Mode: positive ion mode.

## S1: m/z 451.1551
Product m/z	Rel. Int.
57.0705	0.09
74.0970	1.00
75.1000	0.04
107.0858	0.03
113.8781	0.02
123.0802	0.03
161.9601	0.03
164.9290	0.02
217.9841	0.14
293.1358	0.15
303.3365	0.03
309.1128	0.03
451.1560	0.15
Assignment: Fragments with one fitting formula: 74.0970 C4H12N+, 57.0705 C4H9+. No confident formula. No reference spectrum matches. Elutes at 323 s.

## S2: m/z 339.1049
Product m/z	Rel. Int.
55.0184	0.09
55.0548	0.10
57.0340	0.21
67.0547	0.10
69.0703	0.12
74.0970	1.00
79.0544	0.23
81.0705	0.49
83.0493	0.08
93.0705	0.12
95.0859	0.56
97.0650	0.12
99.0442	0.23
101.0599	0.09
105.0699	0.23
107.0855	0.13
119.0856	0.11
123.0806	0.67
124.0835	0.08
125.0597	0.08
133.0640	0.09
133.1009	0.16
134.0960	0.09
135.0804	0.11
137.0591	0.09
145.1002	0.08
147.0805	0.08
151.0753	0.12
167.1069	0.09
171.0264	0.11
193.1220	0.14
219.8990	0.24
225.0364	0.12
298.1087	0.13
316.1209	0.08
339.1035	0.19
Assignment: Fragments with one fitting formula: 147.0805 C10H11O+, 135.0804 C9H11O+, 125.0597 C7H9O2+, 123.0806 C8H11O+, 119.0856 C9H11+, 107.0855 C8H11+, 105.0699 C8H9+, 101.0599 C5H9O2+, 99.0442 C5H7O2+, 97.0650 C6H9O+, 95.0859 C7H11+, 93.0705 C7H9+, 83.0493 C5H7O+, 81.0705 C6H9+, 79.0544 C6H7+, 74.0970 C4H12N+, 69.0703 C5H9+, 67.0547 C5H7+, 57.0340 C3H5O+, 55.0548 C4H7+, 55.0184 C3H3O+. No confident formula. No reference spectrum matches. Elutes at 328 s.

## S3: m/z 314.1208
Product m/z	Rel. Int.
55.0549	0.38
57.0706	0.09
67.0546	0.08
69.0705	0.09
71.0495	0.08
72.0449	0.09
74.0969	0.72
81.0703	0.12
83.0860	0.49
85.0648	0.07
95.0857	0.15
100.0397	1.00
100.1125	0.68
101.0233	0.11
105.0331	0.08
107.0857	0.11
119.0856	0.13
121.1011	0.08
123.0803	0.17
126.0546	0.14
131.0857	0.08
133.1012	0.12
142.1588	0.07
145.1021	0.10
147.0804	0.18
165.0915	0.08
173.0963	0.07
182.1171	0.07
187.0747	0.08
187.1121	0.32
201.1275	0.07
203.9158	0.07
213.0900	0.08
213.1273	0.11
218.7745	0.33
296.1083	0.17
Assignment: Candidate ion formulas, none certain: C18H20NO2S+, score 0.76; C12H21NNaO7+, score 0.23. The first would be C18H19NO2S as [M+H]+. If C18H20NO2S+: peaks explained: 213.1273 C15H17O+, 201.1275 C14H17O+, 187.1121 C13H15O+, 182.1171 C10H16NO2+, 173.0963 C12H13O+, 165.0915 C10H13O2+, 147.0804 C10H11O+, 145.1021 C11H13+, 133.1012 C10H13+, 131.0857 C10H11+, 126.0546 C6H8NO2+, 123.0803 C8H11O+, 121.1011 C9H13+, 119.0856 C9H11+, 107.0857 C8H11+, 105.0331 C7H5O+, 100.1125 C6H14N+, 100.0397 C4H6NO2+, 95.0857 C7H11+, 85.0648 C5H9O+, 83.0860 C6H11+, 81.0703 C6H9+, 74.0969 C4H12N+, 72.0449 C3H6NO+, 71.0495 C4H7O+, 69.0705 C5H9+, 67.0546 C5H7+, 57.0706 C4H9+, 55.0549 C4H7+. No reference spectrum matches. Elutes at 325 s.

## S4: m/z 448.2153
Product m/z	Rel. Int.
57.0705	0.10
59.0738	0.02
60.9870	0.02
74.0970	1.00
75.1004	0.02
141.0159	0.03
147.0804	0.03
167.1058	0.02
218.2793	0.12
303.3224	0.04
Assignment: Fragments with one fitting formula: 74.0970 C4H12N+, 57.0705 C4H9+. Candidate ion formulas, none certain: C18H35NNaO10+, score 0.19. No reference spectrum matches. Elutes at 320 s.

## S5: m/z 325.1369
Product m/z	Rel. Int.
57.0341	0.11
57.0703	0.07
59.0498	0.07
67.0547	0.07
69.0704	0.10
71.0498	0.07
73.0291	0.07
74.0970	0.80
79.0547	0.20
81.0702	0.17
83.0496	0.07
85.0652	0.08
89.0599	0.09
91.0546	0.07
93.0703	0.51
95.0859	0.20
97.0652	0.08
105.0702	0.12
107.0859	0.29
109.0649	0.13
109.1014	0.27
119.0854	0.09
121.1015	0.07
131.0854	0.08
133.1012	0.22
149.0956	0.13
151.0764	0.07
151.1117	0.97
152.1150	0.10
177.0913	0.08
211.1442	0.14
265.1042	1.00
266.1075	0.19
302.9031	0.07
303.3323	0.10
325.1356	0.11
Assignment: Fragments with one fitting formula: 133.1012 C10H13+, 121.1015 C9H13+, 119.0854 C9H11+, 109.1014 C8H13+, 109.0649 C7H9O+, 107.0859 C8H11+, 105.0702 C8H9+, 97.0652 C6H9O+, 95.0859 C7H11+, 93.0703 C7H9+, 91.0546 C7H7+, 89.0599 C4H9O2+, 85.0652 C5H9O+, 83.0496 C5H7O+, 81.0702 C6H9+, 79.0547 C6H7+, 74.0970 C4H12N+, 73.0291 C3H5O2+, 71.0498 C4H7O+, 69.0704 C5H9+, 67.0547 C5H7+, 57.0703 C4H9+, 57.0341 C3H5O+. No confident formula. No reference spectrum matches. Elutes at 328 s.

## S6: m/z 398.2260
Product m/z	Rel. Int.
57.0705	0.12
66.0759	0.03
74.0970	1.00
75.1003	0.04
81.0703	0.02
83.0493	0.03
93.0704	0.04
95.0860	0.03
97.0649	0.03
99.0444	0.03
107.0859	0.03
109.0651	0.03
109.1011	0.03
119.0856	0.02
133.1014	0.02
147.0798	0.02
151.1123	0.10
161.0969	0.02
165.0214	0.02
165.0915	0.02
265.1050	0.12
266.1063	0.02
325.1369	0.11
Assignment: Fragments with one fitting formula: 151.1123 C10H15O+, 74.0970 C4H12N+, 57.0705 C4H9+. Candidate ion formulas, none certain: C23H32N3OS+, score 0.50. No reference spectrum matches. Elutes at 327 s.

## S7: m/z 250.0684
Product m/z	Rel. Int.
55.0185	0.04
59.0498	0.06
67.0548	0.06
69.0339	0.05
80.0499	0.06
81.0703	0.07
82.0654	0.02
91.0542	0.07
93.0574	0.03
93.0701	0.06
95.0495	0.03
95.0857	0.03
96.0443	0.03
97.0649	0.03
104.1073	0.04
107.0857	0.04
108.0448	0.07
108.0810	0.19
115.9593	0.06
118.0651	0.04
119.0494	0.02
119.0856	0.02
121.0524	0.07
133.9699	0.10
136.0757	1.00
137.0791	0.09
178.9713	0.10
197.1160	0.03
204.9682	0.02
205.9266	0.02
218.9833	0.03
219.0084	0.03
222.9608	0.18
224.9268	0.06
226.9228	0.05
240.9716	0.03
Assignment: Fragments with one fitting formula: 136.0757 C8H10NO+, 108.0810 C7H10N+, 108.0448 C6H6NO+, 93.0701 C7H9+, 91.0542 C7H7+, 81.0703 C6H9+, 80.0499 C5H6N+, 69.0339 C4H5O+, 67.0548 C5H7+, 59.0498 C3H7O+. Possible markers: 136.0757 (tyrosine immonium). No confident formula. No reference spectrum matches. Elutes at 322 s.

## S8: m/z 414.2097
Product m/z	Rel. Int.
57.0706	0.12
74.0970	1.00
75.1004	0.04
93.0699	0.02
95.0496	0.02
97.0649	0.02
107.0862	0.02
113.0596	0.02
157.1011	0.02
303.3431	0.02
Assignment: Fragments with one fitting formula: 74.0970 C4H12N+. Candidate ion formulas, none certain: C24H32NO3S+, score 0.36. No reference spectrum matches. Elutes at 321 s.

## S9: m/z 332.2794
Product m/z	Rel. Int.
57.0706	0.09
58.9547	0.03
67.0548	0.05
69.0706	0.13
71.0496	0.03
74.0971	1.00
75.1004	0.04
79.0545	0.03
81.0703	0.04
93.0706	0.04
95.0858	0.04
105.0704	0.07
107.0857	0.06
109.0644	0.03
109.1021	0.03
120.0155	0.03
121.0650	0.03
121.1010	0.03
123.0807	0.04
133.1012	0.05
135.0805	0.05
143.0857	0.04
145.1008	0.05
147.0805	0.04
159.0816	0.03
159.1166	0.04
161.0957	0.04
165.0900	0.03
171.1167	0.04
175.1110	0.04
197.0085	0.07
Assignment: Tentative composition C18H38NO4+. Elutes at 326 s.
Assigned peaks: 147.0805 = C10H11O+; 145.1008 = C11H13+; 143.0857 = C11H11+; 135.0805 = C9H11O+; 133.1012 = C10H13+; 107.0857 = C8H11+; 105.0704 = C8H9+; 95.0858 = C7H11+; 93.0706 = C7H9+; 81.0703 = C6H9+; 74.0971 = C4H12N+; 69.0706 = C5H9+; 67.0548 = C5H7+; 57.0706 = C4H9+

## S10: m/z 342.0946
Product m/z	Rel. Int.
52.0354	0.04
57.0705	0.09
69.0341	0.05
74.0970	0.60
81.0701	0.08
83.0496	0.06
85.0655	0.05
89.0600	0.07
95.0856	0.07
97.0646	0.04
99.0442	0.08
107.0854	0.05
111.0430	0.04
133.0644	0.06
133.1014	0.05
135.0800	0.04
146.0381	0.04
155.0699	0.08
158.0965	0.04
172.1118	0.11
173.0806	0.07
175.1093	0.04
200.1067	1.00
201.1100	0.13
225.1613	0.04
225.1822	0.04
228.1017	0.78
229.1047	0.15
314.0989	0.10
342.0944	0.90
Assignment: Fragments with one fitting formula: 133.1014 C10H13+, 107.0854 C8H11+, 99.0442 C5H7O2+, 95.0856 C7H11+, 89.0600 C4H9O2+, 83.0496 C5H7O+, 81.0701 C6H9+, 74.0970 C4H12N+, 69.0341 C4H5O+, 57.0705 C4H9+. No confident formula. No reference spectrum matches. Elutes at 322 s.

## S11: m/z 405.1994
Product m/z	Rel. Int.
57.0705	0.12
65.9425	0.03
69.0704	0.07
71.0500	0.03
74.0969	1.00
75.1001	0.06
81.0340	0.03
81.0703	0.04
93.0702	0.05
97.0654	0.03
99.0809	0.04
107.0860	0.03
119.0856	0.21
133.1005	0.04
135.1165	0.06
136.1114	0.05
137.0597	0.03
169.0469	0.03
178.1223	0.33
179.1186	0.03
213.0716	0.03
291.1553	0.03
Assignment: Fragments with one fitting formula: 119.0856 C9H11+, 74.0969 C4H12N+, 69.0704 C5H9+. No confident formula. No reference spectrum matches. Elutes at 322 s.

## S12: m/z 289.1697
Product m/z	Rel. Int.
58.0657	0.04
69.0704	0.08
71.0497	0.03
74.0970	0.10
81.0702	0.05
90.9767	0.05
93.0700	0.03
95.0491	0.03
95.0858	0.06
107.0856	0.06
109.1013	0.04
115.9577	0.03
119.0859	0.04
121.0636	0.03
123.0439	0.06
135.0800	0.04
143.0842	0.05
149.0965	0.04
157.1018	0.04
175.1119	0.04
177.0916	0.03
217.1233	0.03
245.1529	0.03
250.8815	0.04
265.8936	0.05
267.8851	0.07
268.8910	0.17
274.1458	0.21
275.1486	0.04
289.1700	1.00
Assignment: Fragments with one fitting formula: 157.1018 C12H13+, 119.0859 C9H11+, 109.1013 C8H13+, 107.0856 C8H11+, 95.0858 C7H11+, 95.0491 C6H7O+, 93.0700 C7H9+, 81.0702 C6H9+, 74.0970 C4H12N+, 71.0497 C4H7O+, 69.0704 C5H9+, 58.0657 C3H8N+. No confident formula. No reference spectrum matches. Elutes at 328 s.

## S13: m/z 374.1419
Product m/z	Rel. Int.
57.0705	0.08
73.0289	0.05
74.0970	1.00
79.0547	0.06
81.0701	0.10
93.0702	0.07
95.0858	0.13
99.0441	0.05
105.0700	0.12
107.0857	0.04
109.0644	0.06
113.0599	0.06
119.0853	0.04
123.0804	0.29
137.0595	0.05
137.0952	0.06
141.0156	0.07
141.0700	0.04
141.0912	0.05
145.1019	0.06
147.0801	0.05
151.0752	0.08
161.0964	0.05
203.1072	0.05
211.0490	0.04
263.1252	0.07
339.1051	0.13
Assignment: Mass differences fit H2O + NH3 to 339.1051. Fragments with one fitting formula: 145.1019 C11H13+, 123.0804 C8H11O+, 113.0599 C6H9O2+, 105.0700 C8H9+, 95.0858 C7H11+, 93.0702 C7H9+, 81.0701 C6H9+, 79.0547 C6H7+, 74.0970 C4H12N+. No confident formula. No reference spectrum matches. Elutes at 329 s.

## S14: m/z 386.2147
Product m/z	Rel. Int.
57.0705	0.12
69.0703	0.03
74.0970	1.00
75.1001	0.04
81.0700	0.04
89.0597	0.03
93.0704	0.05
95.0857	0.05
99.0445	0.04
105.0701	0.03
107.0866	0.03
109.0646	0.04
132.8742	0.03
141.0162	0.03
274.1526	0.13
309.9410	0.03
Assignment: Candidate ion formulas, none certain: C17H33NNaO7+, score 0.64; C23H32NO2S+, score 0.29. The first would be C17H33NO7 as [M+Na]+. If C17H33NNaO7+: fragment formulas: 109.0646 C7H9O+, 99.0445 C5H7O2+, 95.0857 C7H11+, 93.0704 C7H9+, 81.0700 C6H9+, 74.0970 C4H12N+, 57.0705 C4H9+. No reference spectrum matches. Elutes at 328 s.

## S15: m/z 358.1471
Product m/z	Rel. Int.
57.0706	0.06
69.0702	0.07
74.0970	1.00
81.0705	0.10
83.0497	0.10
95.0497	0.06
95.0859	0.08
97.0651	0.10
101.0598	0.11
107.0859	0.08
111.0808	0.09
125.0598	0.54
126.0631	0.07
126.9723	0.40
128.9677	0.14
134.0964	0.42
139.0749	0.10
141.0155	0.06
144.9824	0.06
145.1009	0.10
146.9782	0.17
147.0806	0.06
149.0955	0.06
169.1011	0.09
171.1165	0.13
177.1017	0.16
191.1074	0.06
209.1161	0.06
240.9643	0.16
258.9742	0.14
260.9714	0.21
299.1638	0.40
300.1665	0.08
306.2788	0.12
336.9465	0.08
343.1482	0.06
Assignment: Candidate ion formulas, none certain: C20H24NO3S+, score 0.52. If C20H24NO3S+: fragment formulas: 191.1074 C12H15O2+, 171.1165 C13H15+, 169.1011 C13H13+, 149.0955 C10H13O+, 147.0806 C10H11O+, 145.1009 C11H13+, 139.0749 C8H11O2+, 134.0964 C9H12N+, 125.0598 C7H9O2+, 111.0808 C7H11O+, 107.0859 C8H11+, 101.0598 C5H9O2+, 97.0651 C6H9O+, 95.0859 C7H11+, 95.0497 C6H7O+, 83.0497 C5H7O+, 81.0705 C6H9+, 74.0970 C4H12N+, 69.0702 C5H9+, 57.0706 C4H9+. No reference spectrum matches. Elutes at 325 s.

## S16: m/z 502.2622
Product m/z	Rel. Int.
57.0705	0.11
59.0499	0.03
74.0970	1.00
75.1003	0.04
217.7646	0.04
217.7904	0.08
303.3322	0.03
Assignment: Fragments with one fitting formula: 74.0970 C4H12N+. No confident formula. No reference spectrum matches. Elutes at 323 s.

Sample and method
Source given for the study: environmental samples
Mass spectrometer: Q Exactive HF
Preparation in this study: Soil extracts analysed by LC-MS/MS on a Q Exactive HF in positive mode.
Sample metadata: setting: forest; method: positive mode LC-MS/MS, Q Exactive HF; material: forest soil
Dataset: Tuebingen Forest Soil Meta-Metabolome
